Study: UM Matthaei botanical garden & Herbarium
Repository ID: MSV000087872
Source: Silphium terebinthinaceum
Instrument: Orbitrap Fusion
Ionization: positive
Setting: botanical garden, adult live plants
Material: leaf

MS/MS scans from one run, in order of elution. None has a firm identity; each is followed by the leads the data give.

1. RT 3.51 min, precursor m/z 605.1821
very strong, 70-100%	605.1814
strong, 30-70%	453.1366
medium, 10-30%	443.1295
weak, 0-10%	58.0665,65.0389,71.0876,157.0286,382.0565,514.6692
Ion formula probably C22H36N4NaO10S2+. The selected precursor is its M+2 isotope peak.

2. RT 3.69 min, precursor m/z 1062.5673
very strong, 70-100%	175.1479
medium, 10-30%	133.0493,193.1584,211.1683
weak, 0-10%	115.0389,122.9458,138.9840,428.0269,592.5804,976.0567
By mass alone: 133.0493 C5H9O4+, 115.0389 C5H7O3+. No formula scored well. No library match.

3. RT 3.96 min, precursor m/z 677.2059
very strong, 70-100%	139.0388 [C7H7O3+],157.0493 [C7H9O4+],175.0599 [C7H11O5+]
strong, 30-70%	111.0442 [C6H7O2+],129.0546 [C6H9O3+]
medium, 10-30%	273.0599 [C11H13O8+]
weak, 0-10%	83.0497 [C5H7O+],93.0338 [C6H5O+],117.0185,121.0286 [C7H5O2+],213.0908 [C14H13O2+],293.0810,447.1132 [C18H23O13+]
Ion formula probably C32H37O16+.

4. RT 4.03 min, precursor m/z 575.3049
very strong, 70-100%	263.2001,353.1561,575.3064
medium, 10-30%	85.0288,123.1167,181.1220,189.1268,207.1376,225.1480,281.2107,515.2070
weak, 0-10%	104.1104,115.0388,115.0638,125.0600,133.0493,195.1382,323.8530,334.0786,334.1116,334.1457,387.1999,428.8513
By mass alone: 133.0493 C5H9O4+, 125.0600 C7H9O2+, 123.1167 C9H15+, 115.0388 C5H7O3+, 85.0288 C4H5O2+. No formula scored well. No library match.

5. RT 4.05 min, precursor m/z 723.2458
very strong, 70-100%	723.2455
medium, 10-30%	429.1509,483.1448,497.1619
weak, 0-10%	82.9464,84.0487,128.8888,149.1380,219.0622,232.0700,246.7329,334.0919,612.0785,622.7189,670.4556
Ion formula probably C32H44NaO17+.

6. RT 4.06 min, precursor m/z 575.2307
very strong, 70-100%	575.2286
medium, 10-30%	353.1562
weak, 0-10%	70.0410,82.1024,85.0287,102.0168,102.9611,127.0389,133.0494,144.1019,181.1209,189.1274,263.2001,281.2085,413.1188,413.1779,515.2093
Mass differences fit C2H4O2 to 515.2093, C6H10O5 to 413.1779. By mass alone: 144.1019 C7H14NO2+, 133.0494 C5H9O4+, 127.0389 C6H7O3+, 85.0287 C4H5O2+. No formula scored well. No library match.

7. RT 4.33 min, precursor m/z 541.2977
very strong, 70-100%	541.2982 [C26H46NaO10+ (precursor)]
medium, 10-30%	95.0859 [C7H11+],123.1171 [C9H15+],137.1321 [C10H17+],149.1324 [C11H17+],277.2521 [C19H33O+],289.2521 [C20H33O+],307.2628 [C20H35O2+],363.2488
weak, 0-10%	81.0704 [C6H9+],85.0654 [C5H9O+],109.1013 [C8H13+],111.0809 [C7H11O+],121.1011 [C9H13+],125.0966 [C8H13O+],127.1120 [C8H15O+],135.1166 [C10H15+],151.1117 [C10H15O+],153.1276 [C10H17O+],165.1273 [C11H17O+],171.1377 [C10H19O2+],191.8588,203.1789 [C15H23+],237.1841 [C15H25O2+],237.2217 [C16H29O+],295.2624 [C19H35O2+],325.2736 [C20H37O3+],361.2345 [C20H34NaO4+]
Ion C26H46NaO10+, likely [M+Na]+ of C26H46O10; structure open. A better scan would help confirm this.

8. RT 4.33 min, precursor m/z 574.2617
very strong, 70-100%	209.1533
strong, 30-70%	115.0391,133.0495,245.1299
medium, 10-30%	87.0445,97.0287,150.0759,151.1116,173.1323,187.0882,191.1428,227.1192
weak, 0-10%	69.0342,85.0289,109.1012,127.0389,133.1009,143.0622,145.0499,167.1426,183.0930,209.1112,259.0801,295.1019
By mass alone: 173.1323 C13H17+, 167.1426 C11H19O+, 151.1116 C10H15O+, 150.0759 C5H12NO4+, 145.0499 C6H9O4+, 133.1009 C10H13+, 133.0495 C5H9O4+, 115.0391 C5H7O3+, 109.1012 C8H13+, 97.0287 C5H5O2+, 87.0445 C4H7O2+. Formula candidates: C23H45NO13P+ 0.44. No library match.

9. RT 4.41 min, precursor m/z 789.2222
very strong, 70-100%	481.1122 [C25H21O10+]
strong, 30-70%	317.0650 [C16H13O7+]
medium, 10-30%	85.0288 [C4H5O2+]
weak, 0-10%	71.0497 [C4H7O+],463.1027 [C25H19O9+]
Ion C37H41O19+, likely [M+H]+ of C37H40O19; structure open.

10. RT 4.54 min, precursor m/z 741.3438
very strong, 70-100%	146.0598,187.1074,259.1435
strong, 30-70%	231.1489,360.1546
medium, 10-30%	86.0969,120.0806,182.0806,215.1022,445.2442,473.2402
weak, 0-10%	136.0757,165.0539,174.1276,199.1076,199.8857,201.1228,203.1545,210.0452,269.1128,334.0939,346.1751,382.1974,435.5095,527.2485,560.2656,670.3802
By mass alone: 174.1276 C12H16N+, 136.0757 C8H10NO+, 120.0806 C8H10N+. No formula scored well. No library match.

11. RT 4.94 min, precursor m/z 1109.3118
very strong, 70-100%	147.0438 [C9H7O2+],317.0650 [C16H13O7+]
medium, 10-30%	293.1018 [C15H17O6+]
weak, 0-10%	111.0443,119.0493,139.0384,275.0905 [C15H15O5+]
Ion formula probably C53H57O26+.

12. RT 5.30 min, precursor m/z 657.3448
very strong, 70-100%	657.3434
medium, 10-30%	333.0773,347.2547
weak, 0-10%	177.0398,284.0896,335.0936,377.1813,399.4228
Ion formula probably C31H54NaO13+.

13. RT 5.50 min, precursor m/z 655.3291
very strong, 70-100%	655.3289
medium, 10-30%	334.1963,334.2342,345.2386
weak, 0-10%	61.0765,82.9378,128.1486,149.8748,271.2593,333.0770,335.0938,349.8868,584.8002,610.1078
Ion formula probably C31H52NaO13+.

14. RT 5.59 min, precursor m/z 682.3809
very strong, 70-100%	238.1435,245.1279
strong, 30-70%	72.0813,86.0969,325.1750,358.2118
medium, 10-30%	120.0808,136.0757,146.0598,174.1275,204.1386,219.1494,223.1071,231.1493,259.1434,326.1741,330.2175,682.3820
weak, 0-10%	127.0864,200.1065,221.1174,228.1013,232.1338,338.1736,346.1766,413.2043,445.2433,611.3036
By mass alone: 174.1275 C12H16N+, 136.0757 C8H10NO+, 127.0864 C6H11N2O+, 120.0808 C8H10N+. No formula scored well. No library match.

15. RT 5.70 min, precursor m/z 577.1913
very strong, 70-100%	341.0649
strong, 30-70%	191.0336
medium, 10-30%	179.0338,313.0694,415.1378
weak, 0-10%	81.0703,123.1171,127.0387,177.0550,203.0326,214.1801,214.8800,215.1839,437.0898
By mass alone: 127.0387 C6H7O3+, 123.1171 C9H15+. No formula scored well. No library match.

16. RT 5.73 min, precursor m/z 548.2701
very strong, 70-100%	163.0751 [C10H11O2+]
strong, 30-70%	131.0490 [C9H7O+]
medium, 10-30%	115.0391 [C5H7O3+],133.0495 [C5H9O4+]
weak, 0-10%	69.0341,85.0289,87.0443 [C4H7O2+],97.0288 [C5H5O2+],150.0758 [C5H12NO4+]
Ion formula probably C25H42NO12+. A better scan would help confirm this.

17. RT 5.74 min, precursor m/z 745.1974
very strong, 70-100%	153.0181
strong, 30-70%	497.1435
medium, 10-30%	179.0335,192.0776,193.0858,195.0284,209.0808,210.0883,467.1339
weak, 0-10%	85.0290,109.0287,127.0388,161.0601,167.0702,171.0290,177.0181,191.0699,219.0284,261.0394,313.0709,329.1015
Formula candidates: C35H37O18+ 0.74. The first would be C35H36O18 as [M+H]+. If C35H37O18+: main product ions: 497.1435 C26H25O10+, 467.1339 C25H23O9+, 313.0709 C17H13O6+, 261.0394 C13H9O6+, 209.0808 C11H13O4+, 195.0284 C9H7O5+, 193.0858 C11H13O3+, 191.0699 C11H11O3+, 179.0335 C9H7O4+, 167.0702 C9H11O3+, 153.0181 C7H5O4+, 127.0388 C6H7O3+. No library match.

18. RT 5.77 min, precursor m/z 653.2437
very strong, 70-100%	131.0491 [C9H7O+]
strong, 30-70%	161.0594 [C10H9O2+],163.0751 [C10H11O2+]
weak, 0-10%	97.0285,103.0546 [C8H7+],133.0647,137.0595 [C8H9O2+],179.0703,311.1257,334.2112,334.2474
Ion formula probably C31H41O15+.

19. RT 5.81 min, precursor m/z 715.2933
very strong, 70-100%	715.2898 [C35H48NaO14+ (precursor)]
strong, 30-70%	205.0466 [C9H10NaO4+]
medium, 10-30%	153.0179 [C7H5O4+],467.1356 [C16H28NaO14+]
weak, 0-10%	137.0601 [C8H9O2+],162.0676 [C10H10O2+•],179.0335 [C9H7O4+],205.9944,220.8205,462.1514 [C23H26O10+•],463.1594 [C23H27O10+],540.5831,617.0104,656.6204,670.7184,683.0073
Ion formula probably C35H48NaO14+. A better scan would help confirm this.
